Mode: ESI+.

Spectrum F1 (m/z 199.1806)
72.0450 (6, C3H6NO+), 74.0970 (100, C4H12N+), 83.0860 (7, C6H11+), 84.9602 (8), 100.0762 (35, C5H10NO+ loss of C6H13N), 141.1388 (7, C8H17N2+ loss of C3H6O), 155.0139 (4), 162.9892 (10), 170.1781 (6), 175.9608 (4), 176.0585 (6), 194.0676 (5), 194.9441 (5), 199.1807 (27, C11H23N2O+ (precursor))
ID: Ion C11H23N2O+, likely [M+H]+ of C11H22N2O; structure open. A better scan would help confirm this. Confidence 0.79. RT = 0.3 min.
Structure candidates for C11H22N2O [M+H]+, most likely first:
- 3-cyclohexyl-1,1-diethylurea, CCN(CC)C(=O)NC1CCCCC1 0.32
- other 0.68

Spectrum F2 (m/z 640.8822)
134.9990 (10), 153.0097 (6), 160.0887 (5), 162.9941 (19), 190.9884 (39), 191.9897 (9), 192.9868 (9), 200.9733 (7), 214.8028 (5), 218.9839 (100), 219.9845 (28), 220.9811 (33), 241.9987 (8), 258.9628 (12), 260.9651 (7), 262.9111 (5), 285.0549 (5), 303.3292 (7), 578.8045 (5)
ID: Reads as inorganic or metal-containing ion. Confidence 0.80. RT = 0.6 min

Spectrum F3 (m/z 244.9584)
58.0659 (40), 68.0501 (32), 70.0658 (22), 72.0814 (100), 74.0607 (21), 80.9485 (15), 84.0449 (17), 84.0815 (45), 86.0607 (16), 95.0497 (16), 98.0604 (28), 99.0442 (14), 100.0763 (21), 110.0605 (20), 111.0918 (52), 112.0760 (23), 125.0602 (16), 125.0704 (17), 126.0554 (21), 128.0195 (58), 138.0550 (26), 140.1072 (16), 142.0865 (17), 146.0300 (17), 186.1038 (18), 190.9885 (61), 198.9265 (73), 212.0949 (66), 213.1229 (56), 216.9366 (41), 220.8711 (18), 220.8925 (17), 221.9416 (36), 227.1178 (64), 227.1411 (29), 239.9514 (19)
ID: Reads as inorganic or metal-containing ion. A better scan would help confirm this. Confidence 0.78. RT = 0.8 min

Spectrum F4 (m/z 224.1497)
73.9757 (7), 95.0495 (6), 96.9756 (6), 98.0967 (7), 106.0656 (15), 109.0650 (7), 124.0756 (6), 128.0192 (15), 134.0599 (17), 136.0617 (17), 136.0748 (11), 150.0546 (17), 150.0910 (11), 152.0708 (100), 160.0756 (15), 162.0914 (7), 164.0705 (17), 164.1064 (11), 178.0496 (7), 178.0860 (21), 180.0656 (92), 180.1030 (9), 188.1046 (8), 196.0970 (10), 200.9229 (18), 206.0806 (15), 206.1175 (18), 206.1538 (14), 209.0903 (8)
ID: By mass alone: 136.0617 C5H6N5+. Often a marker: 136.0617 (protonated adenine); isomers are possible. Formula: undetermined. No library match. RT = 1.3 min

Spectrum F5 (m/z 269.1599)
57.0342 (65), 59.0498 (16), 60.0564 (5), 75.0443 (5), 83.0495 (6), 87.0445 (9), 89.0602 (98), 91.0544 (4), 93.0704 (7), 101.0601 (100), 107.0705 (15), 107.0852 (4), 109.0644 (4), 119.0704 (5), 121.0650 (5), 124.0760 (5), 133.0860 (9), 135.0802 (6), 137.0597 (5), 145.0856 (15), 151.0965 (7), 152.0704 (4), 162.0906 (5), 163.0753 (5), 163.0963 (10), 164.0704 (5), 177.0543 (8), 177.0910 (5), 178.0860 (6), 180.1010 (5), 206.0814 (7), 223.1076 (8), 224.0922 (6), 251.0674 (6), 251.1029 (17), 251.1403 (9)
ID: Ranked ion formulas (unconfirmed): C11H25O7+ 0.73. Top candidate: [M+H]+ of C11H24O7. Under C11H25O7+: fragments: 163.0963 C7H15O4+, 151.0965 C6H15O4+, 145.0856 C7H13O3+, 137.0597 C8H9O2+, 135.0802 C9H11O+, 133.0860 C6H13O3+, 121.0650 C8H9O+, 119.0704 C5H11O3+, 109.0644 C7H9O+, 107.0852 C8H11+, 107.0705 C4H11O3+, 101.0601 C5H9O2+, 93.0704 C7H9+, 91.0544 C7H7+, 89.0602 C4H9O2+, 87.0445 C4H7O2+, 83.0495 C5H7O+, 75.0443 C3H7O2+, 59.0498 C3H7O+, 57.0342 C3H5O+. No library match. RT = 1.5 min

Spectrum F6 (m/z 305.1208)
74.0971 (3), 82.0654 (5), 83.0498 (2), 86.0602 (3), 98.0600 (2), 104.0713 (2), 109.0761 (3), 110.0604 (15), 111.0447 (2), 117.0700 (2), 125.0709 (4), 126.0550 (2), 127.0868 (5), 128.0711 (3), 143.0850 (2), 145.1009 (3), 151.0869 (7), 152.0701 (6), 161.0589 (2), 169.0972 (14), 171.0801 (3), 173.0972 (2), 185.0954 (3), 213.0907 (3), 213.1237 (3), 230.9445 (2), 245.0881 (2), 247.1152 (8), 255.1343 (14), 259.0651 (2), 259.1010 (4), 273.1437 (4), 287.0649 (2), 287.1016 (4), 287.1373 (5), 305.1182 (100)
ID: By mass alone: 151.0869 C8H11N2O+, 128.0711 C6H10NO2+, 127.0868 C6H11N2O+, 126.0550 C6H8NO2+, 125.0709 C6H9N2O+, 117.0700 C9H9+, 111.0447 C6H7O2+, 110.0604 C6H8NO+, 109.0761 C6H9N2+, 104.0713 C4H10NO2+, 98.0600 C5H8NO+, 86.0602 C4H8NO+, 83.0498 C5H7O+, 82.0654 C5H8N+, 74.0971 C4H12N+. Formula: undetermined. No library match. RT = 1.6 min

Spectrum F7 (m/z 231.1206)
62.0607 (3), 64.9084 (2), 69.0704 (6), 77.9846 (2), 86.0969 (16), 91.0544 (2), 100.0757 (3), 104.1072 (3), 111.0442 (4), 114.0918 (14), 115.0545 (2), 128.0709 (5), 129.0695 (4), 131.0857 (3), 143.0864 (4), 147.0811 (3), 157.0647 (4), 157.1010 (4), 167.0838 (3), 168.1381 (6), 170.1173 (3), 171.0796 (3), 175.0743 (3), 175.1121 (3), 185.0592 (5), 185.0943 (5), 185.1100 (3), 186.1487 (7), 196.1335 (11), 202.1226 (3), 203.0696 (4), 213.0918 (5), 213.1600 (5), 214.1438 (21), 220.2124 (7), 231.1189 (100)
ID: By mass alone: 143.0864 C11H11+, 131.0857 C10H11+, 115.0545 C9H7+, 114.0918 C6H12NO+, 100.0757 C5H10NO+, 91.0544 C7H7+, 86.0969 C5H12N+, 69.0704 C5H9+, 62.0607 C2H8NO+. Often a marker: 86.0969 (leucine or isoleucine immonium); isomers are possible. Formula: undetermined. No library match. RT = 1.7 min

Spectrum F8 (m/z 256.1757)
89.0602 (100, C4H9O2+ (piece *CCOCCO)), 107.0707 (4, C4H11O3+ (piece *OCCOCCO)), 133.0861 (40, C6H13O3+ (piece *CCOCCOCCO)), 151.0966 (4, C6H15O4+ (piece *OCCOCCOCCO)), 166.0876 (4), 177.1119 (4, C8H17O4+ (piece *CCOCCOCCOCCO)), 178.0862 (5), 193.0978 (8), 196.0968 (4), 196.1328 (9), 210.0765 (7), 211.1101 (5), 219.0682 (11), 221.0924 (7), 238.0354 (8), 238.1078 (5), 239.1492 (15, C10H23O6+ loss of NH3)
ID: Likely pentaethylene glycol, OCCOCCOCCOCCOCCO (C10H22O6, [M+NH4]+). Likely class: Organooxygen compounds. Confidence 0.86. RT = 1.8 min.
Structure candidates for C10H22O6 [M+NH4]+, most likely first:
- pentaethylene glycol, OCCOCCOCCOCCOCCO 0.86
- other 0.14

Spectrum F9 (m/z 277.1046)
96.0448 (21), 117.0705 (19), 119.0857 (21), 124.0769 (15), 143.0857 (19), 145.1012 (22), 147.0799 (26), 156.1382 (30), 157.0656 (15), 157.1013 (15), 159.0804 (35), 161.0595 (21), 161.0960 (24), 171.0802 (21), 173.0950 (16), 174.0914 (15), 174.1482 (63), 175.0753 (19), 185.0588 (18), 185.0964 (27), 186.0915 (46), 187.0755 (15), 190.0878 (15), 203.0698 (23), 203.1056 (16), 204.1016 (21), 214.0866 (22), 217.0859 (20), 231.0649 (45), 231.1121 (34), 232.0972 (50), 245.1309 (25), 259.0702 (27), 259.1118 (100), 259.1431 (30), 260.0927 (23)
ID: Ion formula probably C10H22KO6+. This ion alone may not settle the call. RT = 1.8 min

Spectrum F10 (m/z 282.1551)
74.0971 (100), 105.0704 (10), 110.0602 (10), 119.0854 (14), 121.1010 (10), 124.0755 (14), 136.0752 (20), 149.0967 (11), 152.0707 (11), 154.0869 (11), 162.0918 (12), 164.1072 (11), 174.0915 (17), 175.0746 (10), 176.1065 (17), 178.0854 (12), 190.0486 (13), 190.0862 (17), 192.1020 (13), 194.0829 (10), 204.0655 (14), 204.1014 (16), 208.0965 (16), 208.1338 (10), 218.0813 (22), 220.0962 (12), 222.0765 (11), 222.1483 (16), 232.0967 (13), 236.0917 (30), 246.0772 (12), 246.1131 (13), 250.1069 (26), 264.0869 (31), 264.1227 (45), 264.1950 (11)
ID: By mass alone: 74.0971 C4H12N+. Formula: undetermined. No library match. RT = 1.9 min

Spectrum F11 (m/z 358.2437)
57.0342 (36, C3H5O+), 57.0707 (8, C4H9+), 59.0499 (11, C3H7O+), 74.0970 (87), 87.0446 (9, C4H7O2+), 89.0603 (100, C4H9O2+), 97.0287 (5, C5H5O2+), 100.0765 (5), 101.0602 (81, C5H9O2+), 107.0703 (13, C4H11O3+), 133.0862 (52, C6H13O3+), 145.0861 (39, C7H13O3+), 151.0964 (9, C6H15O4+), 159.0804 (6, C11H11O+), 163.0961 (7, C7H15O4+), 166.0849 (8), 178.0880 (7), 189.0906 (7), 195.1218 (7), 207.1218 (8), 208.0987 (8), 223.8745 (10), 250.1078 (9), 252.0869 (9), 266.1033 (6), 276.0891 (13), 277.1052 (7), 278.2863 (5), 280.0785 (8), 294.0974 (14), 312.1084 (7), 313.1872 (23, C13H29O8+ loss of C2H7N), 322.0922 (16), 340.1008 (12)
ID: Ion formula probably C15H36NO8+. Confidence 0.85. RT = 1.9 min

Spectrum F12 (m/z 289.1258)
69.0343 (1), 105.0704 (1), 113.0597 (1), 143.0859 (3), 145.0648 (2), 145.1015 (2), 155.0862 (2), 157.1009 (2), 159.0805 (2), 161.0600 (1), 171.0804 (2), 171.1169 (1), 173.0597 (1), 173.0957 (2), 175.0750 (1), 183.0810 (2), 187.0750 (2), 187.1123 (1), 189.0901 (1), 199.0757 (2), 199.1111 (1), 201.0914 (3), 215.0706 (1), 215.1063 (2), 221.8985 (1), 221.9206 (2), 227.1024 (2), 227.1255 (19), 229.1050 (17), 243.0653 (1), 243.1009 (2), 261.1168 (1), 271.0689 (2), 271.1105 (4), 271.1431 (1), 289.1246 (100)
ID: Neutral losses: C2H4O2 to 229.1050. By mass alone: 171.1169 C13H15+, 159.0805 C11H11O+, 155.0862 C12H11+, 145.1015 C11H13+, 145.0648 C10H9O+, 143.0859 C11H11+, 113.0597 C6H9O2+, 105.0704 C8H9+. Formula: undetermined. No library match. RT = 2.0 min

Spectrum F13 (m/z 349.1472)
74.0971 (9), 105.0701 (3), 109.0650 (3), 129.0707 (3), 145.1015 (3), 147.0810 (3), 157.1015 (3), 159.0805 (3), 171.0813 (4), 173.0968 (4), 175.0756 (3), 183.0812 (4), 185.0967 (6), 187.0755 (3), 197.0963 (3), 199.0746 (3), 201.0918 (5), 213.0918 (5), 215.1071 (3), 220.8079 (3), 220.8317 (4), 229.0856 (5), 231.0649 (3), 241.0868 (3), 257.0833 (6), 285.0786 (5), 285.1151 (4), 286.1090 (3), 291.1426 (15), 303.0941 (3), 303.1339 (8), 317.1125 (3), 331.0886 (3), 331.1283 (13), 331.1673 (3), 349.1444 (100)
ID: By mass alone: 159.0805 C11H11O+, 157.1015 C12H13+, 145.1015 C11H13+, 129.0707 C10H9+, 109.0650 C7H9O+, 105.0701 C8H9+, 74.0971 C4H12N+. Formula: undetermined. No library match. RT = 2.1 min

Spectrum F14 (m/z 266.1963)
57.0706 (9, C4H9+), 74.0971 (100), 174.0910 (5), 178.1593 (19), 180.1017 (5), 192.1024 (5), 202.0864 (5), 206.0810 (4), 216.1026 (6), 220.0965 (9), 220.1332 (5), 234.1117 (18), 248.0915 (7), 248.1279 (13)
ID: Ion formula probably C12H28NO5+. This spectrum alone may not be enough to confirm it. Confidence 0.66. RT = 2.1 min

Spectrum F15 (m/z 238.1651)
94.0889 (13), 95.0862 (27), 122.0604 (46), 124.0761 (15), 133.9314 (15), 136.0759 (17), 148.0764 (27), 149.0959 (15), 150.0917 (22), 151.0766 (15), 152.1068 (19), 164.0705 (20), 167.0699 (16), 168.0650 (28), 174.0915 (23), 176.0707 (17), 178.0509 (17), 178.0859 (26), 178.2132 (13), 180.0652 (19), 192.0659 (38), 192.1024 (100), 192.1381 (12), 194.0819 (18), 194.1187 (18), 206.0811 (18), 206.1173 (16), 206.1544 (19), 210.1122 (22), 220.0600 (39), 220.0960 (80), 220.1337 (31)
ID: Formula: undetermined. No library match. RT = 2.1 min

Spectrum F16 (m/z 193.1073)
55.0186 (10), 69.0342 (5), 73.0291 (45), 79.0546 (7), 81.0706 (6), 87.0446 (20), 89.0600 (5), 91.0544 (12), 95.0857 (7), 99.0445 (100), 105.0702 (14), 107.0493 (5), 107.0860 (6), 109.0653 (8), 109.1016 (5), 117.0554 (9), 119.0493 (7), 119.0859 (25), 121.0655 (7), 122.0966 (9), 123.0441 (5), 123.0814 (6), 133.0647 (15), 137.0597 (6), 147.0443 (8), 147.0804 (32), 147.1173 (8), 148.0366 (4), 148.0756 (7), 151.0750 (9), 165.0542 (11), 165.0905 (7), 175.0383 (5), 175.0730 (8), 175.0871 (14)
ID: By mass alone: 122.0966 C8H12N+, 117.0554 C5H9O3+, 87.0446 C4H7O2+, 73.0291 C3H5O2+. Formula: undetermined. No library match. RT = 2.1 min

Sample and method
Source given for the study: environmental samples
MS platform: Q Exactive HF
Preparation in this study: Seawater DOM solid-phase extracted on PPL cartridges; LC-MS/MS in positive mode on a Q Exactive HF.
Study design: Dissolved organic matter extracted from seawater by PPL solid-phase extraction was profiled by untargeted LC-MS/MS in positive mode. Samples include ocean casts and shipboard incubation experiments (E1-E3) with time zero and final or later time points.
Sample metadata: extract: PPL solid-phase extraction; setting: incubation experiment E3; material: seawater dissolved organic matter; method: LC-MS/MS positive mode, Q Exactive HF
Title: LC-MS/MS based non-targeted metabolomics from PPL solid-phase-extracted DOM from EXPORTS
Tags: DOM, LC-MS/MS
Accession: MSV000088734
